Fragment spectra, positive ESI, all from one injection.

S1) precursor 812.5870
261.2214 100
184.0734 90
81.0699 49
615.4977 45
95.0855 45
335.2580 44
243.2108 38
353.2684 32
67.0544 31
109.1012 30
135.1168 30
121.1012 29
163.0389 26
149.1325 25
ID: Low-mass fragments fit 149.1325 C11H17+, 135.1168 C10H15+, 121.1012 C9H13+, 109.1012 C8H13+, 95.0855 C7H11+, 81.0699 C6H9+, 67.0544 C5H7+. Formula: undetermined. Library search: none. Observed at 9.5 min.

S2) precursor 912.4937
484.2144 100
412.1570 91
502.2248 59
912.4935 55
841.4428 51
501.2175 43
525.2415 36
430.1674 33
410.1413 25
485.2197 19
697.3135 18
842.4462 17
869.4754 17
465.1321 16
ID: Formula: undetermined. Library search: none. Observed at 9.4 min.

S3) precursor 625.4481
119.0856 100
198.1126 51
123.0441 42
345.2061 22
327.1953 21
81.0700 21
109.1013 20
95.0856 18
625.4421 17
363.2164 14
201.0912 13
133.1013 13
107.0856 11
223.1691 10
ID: Low-mass fragments fit 133.1013 C10H13+, 123.0441 C7H7O2+, 119.0856 C9H11+, 109.1013 C8H13+, 107.0856 C8H11+, 95.0856 C7H11+, 81.0700 C6H9+. Formula: undetermined. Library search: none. Observed at 9.5 min.

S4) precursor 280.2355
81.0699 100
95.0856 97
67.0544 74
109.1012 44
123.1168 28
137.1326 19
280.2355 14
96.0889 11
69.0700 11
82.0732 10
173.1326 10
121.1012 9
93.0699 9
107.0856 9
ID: The ion is C18H31O2+. Likely class: Fatty Acyls. The selected precursor is its M+1 isotope peak. Observed at 9.5 min.

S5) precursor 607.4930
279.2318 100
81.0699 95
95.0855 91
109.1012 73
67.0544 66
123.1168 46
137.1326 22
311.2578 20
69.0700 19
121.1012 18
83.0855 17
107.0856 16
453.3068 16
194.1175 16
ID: Ion formula probably C37H67O6+. Observed at 9.5 min.
Peaks: m/z 67.0544 C5H7+; m/z 69.0700 C5H9+; m/z 81.0699 C6H9+; m/z 83.0855 C6H11+; m/z 95.0855 C7H11+; m/z 107.0856 C8H11+; m/z 109.1012 C8H13+; m/z 121.1012 C9H13+; m/z 123.1168 C9H15+; m/z 137.1326 C10H17+; m/z 279.2318 C18H31O2+; m/z 311.2578 C19H35O3+

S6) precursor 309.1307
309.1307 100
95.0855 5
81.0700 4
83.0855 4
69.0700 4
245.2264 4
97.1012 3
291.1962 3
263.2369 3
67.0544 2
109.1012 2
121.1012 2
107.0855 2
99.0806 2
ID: Ion C14H22NaO6+, likely [M+Na]+ of C14H22O6; structure open. Observed at 9.4 min.
Peaks: m/z 67.0544 C5H7+; m/z 69.0700 C5H9+; m/z 81.0700 C6H9+; m/z 83.0855 C6H11+; m/z 95.0855 C7H11+; m/z 97.1012 C7H13+; m/z 99.0806 C6H11O+; m/z 107.0855 C8H11+; m/z 109.1012 C8H13+; m/z 121.1012 C9H13+ (C5H9NaO6 lost); m/z 309.1307 C14H22NaO6+ (precursor)

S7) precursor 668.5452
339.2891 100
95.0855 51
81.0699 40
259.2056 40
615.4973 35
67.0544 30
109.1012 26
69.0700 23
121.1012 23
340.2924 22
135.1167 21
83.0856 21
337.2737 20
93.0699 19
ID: Ion formula probably C39H74NO7+. Observed at 9.4 min.
Peaks: m/z 67.0544 C5H7+; m/z 69.0700 C5H9+; m/z 81.0699 C6H9+; m/z 83.0856 C6H11+; m/z 93.0699 C7H9+; m/z 95.0855 C7H11+; m/z 109.1012 C8H13+; m/z 121.1012 C9H13+; m/z 135.1167 C10H15+; m/z 259.2056 C18H27O+; m/z 337.2737 C21H37O3+; m/z 339.2891 C21H39O3+; m/z 615.4973 C39H67O5+ (2 H2O + NH3 lost)

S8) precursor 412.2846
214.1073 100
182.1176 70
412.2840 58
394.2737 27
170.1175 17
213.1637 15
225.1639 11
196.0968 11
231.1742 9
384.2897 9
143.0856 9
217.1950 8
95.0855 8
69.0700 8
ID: The ion is C26H38NO3+. Observed at 9.4 min.
Peaks: m/z 69.0700 C5H9+; m/z 95.0855 C7H11+; m/z 143.0856 C11H11+; m/z 170.1175 C9H16NO2+; m/z 182.1176 C10H16NO2+; m/z 196.0968 C10H14NO3+; m/z 213.1637 C16H21+ (C10H17NO3 lost); m/z 217.1950 C16H25+ (C10H13NO3 lost); m/z 225.1639 C17H21+ (C9H17NO3 lost); m/z 231.1742 C16H23O+ (C10H15NO2 lost); m/z 384.2897 C25H38NO2+ (CO lost); m/z 394.2737 C26H36NO2+ (H2O lost); m/z 412.2840 C26H38NO3+ (precursor)

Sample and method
Sample origin: Alternaria
Mass spectrometer: Q Exactive
Preparation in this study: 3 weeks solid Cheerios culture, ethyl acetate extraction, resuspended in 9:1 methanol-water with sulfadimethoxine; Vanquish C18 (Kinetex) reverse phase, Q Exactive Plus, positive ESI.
Material: fungal culture extract
Method: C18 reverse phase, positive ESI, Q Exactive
Extract: ethyl acetate
Time: 3 weeks
Data set: Chemical and Genetic Fungal Diversity
Repository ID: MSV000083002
